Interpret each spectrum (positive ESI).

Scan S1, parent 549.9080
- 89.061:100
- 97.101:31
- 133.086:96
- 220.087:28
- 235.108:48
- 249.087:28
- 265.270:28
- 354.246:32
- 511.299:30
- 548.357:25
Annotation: Small ions: 97.101 C7H13+, 89.061 C4H9O2+. Formula: undetermined. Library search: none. Elutes at 6.5 min.

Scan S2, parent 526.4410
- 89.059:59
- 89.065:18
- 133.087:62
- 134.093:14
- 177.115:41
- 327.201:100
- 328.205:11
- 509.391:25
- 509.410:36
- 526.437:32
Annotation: Formula: undetermined. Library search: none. Elutes at 6.7 min.

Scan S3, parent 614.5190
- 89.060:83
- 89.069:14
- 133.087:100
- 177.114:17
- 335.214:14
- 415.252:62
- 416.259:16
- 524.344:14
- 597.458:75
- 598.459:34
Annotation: Small ions: 89.060 C4H9O2+. Formula: undetermined. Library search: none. Elutes at 6.7 min.

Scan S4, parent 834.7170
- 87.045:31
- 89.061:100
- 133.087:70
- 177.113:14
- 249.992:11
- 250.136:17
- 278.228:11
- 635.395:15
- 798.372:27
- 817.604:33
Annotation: Small ions: 133.087 C6H13O3+, 87.045 C4H7O2+. Formula: undetermined. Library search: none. Elutes at 6.6 min.

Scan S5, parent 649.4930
- 117.064:43
- 125.004:31
- 133.066:36
- 184.073:100 C9H12O4+•
- 281.159:27
- 334.244:36
- 339.286:59
- 340.297:39
- 387.367:45
- 526.456:27
Annotation: A weak lead: PC O-26:2, C34H66NO7P, [M+NH4]+. Estimated probability 0.57. Elutes at 6.5 min.

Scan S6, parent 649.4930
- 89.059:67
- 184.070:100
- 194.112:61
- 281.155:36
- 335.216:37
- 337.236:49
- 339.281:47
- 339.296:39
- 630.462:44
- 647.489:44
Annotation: Small ions: 89.059 C4H9O2+. Formula: undetermined. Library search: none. Elutes at 6.5 min.

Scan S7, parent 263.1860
- 81.071:35 C6H9+ (C7H18O5 lost)
- 95.085:22 C7H11+ (C6H16O5 lost)
- 109.101:46 C8H13+ (C5H14O5 lost)
- 119.087:18
- 121.102:18 C9H13+ (C4H14O5 lost)
- 123.118:21 C9H15+ (C4H12O5 lost)
- 163.148:28 C12H19+ (CH8O5 lost)
- 175.148:18
- 245.226:100
- 246.229:17
Annotation: Tentative composition C13H27O5+. Estimated probability 0.80. Elutes at 6.6 min.

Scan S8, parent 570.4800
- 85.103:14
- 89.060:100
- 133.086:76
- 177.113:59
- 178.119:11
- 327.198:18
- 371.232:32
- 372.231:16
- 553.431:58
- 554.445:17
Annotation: Small ions: 133.086 C6H13O3+, 89.060 C4H9O2+. Formula: undetermined. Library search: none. Elutes at 6.7 min.

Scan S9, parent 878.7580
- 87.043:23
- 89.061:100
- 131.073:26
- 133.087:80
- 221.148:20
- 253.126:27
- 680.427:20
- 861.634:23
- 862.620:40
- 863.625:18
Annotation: Formula: undetermined. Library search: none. Elutes at 6.5 min.

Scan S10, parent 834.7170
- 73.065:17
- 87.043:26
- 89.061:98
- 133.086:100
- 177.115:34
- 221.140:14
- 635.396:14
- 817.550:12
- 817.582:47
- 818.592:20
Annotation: Small ions: 73.065 C4H9O+. Formula: undetermined. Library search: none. Elutes at 6.6 min.

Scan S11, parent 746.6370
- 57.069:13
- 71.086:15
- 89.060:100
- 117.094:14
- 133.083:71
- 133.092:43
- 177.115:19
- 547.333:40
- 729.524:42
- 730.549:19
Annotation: Small ions: 89.060 C4H9O2+, 71.086 C5H11+. Formula: undetermined. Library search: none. Elutes at 6.6 min.

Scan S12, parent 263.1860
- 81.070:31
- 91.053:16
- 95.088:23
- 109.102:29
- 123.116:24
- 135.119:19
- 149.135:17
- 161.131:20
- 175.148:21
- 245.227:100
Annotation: Formula: undetermined. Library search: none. Elutes at 6.7 min.

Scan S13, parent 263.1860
- 81.071:34
- 95.086:40 C7H11+ (C6H16O5 lost)
- 109.102:33 C8H13+ (C5H14O5 lost)
- 119.087:16 C9H11+ (C4H16O5 lost)
- 123.117:26 C9H15+ (C4H12O5 lost)
- 133.101:24 C10H13+ (C3H14O5 lost)
- 135.117:17 C10H15+ (C3H12O5 lost)
- 137.134:17 C10H17+ (C3H10O5 lost)
- 147.116:23
- 245.227:100
Annotation: Tentative composition C13H27O5+. Estimated probability 0.80. Elutes at 6.6 min.

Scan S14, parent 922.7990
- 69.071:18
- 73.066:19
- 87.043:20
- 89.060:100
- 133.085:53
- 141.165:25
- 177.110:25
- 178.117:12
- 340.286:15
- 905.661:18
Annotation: Small ions: 89.060 C4H9O2+. Formula: undetermined. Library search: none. Elutes at 6.5 min.

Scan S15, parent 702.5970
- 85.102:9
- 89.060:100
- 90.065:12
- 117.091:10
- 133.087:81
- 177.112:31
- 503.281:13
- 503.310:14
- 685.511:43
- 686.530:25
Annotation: Small ions: 133.087 C6H13O3+, 117.091 C6H13O2+, 89.060 C4H9O2+. Formula: undetermined. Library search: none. Elutes at 6.7 min.

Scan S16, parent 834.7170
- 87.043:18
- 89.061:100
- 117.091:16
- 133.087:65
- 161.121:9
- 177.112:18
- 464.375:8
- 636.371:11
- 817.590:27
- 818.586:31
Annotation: Small ions: 133.087 C6H13O3+, 89.061 C4H9O2+. Formula: undetermined. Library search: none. Elutes at 6.6 min.

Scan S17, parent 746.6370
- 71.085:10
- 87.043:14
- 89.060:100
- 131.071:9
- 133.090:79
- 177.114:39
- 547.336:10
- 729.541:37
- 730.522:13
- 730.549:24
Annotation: Small ions: 131.071 C6H11O3+, 89.060 C4H9O2+. Formula: undetermined. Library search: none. Elutes at 6.6 min.

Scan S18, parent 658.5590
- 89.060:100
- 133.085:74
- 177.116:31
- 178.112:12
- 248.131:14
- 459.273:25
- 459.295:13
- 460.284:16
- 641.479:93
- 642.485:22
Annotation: Small ions: 89.060 C4H9O2+. Formula: undetermined. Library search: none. Elutes at 6.6 min.

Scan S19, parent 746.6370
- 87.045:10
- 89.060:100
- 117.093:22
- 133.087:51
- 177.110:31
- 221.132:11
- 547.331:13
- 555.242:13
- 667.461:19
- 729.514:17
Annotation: Small ions: 133.087 C6H13O3+, 89.060 C4H9O2+, 87.045 C4H7O2+. Formula: undetermined. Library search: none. Elutes at 6.6 min.

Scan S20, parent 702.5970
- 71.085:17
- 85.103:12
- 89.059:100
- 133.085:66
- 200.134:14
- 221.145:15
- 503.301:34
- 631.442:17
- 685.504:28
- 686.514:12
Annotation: Small ions: 89.059 C4H9O2+, 71.085 C5H11+. Formula: undetermined. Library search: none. Elutes at 6.6 min.

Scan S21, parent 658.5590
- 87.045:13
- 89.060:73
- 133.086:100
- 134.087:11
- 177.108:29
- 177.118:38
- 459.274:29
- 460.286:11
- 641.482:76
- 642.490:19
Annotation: Small ions: 133.086 C6H13O3+, 89.060 C4H9O2+. Formula: undetermined. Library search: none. Elutes at 6.7 min.

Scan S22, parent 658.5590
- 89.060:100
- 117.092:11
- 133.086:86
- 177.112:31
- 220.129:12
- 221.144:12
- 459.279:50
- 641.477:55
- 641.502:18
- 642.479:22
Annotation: Small ions: 133.086 C6H13O3+, 117.092 C6H13O2+, 89.060 C4H9O2+. Formula: undetermined. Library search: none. Elutes at 6.7 min.

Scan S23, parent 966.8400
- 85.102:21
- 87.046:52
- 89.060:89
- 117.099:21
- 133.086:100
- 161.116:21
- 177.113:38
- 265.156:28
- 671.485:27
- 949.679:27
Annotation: Small ions: 133.086 C6H13O3+, 89.060 C4H9O2+, 85.102 C6H13+. Formula: undetermined. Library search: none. Elutes at 6.6 min.

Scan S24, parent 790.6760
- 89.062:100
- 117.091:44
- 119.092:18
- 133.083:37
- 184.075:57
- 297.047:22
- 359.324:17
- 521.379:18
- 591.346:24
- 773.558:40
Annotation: Formula: undetermined. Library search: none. Elutes at 6.6 min.

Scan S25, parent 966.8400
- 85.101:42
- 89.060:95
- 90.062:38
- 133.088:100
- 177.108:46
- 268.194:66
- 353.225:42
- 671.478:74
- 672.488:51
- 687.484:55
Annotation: Small ions: 89.060 C4H9O2+, 85.101 C6H13+. Formula: undetermined. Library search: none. Elutes at 6.6 min.

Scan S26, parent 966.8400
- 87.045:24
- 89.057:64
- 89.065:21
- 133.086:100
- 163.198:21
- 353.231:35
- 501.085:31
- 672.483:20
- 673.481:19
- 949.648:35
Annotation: Small ions: 133.086 C6H13O3+, 87.045 C4H7O2+. Formula: undetermined. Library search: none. Elutes at 6.6 min.

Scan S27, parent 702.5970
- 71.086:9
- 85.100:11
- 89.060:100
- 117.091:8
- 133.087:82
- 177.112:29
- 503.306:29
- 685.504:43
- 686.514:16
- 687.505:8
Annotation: Small ions: 117.091 C6H13O2+, 89.060 C4H9O2+, 71.086 C5H11+. Formula: undetermined. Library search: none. Elutes at 6.7 min.

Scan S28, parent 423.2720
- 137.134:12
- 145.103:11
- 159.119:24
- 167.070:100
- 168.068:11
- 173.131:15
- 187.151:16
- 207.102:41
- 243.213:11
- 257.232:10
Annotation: Formula: undetermined. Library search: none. Elutes at 6.7 min.

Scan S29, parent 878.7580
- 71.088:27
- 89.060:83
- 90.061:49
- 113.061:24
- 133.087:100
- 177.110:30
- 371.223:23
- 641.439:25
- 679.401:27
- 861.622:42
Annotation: Small ions: 89.060 C4H9O2+. Formula: undetermined. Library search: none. Elutes at 6.6 min.

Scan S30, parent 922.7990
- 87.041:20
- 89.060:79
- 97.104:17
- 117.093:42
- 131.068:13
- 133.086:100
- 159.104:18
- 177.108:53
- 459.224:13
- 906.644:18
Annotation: Small ions: 133.086 C6H13O3+, 89.060 C4H9O2+. Formula: undetermined. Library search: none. Elutes at 6.6 min.

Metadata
Source: Lecanicillium psalliotae
Acquired on: Xevo TQ MS
Medium: white rice
Strain: H35
Title: L psaliote H35 pure compared on three substrates
